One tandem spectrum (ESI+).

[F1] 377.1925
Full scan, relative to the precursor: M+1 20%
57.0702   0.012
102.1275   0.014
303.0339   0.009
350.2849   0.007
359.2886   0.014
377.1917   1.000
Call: Tentative composition C16H34KO7+. This ion alone may not settle the call. tR 6.7 min. Energy setting: 40.

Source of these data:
Sample origin: Homo sapiens
MS platform: Thermo Q Exactive HF-X Orbitrap
Study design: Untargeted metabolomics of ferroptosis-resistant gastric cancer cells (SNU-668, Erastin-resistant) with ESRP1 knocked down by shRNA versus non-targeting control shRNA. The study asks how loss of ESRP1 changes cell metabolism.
Strain: SNU-668 Erastin-resistant
Method: positive ion mode
Material: gastric cancer cells
Genotype: non-targeting control shRNA
Sample metadata: treatment: Control
Title: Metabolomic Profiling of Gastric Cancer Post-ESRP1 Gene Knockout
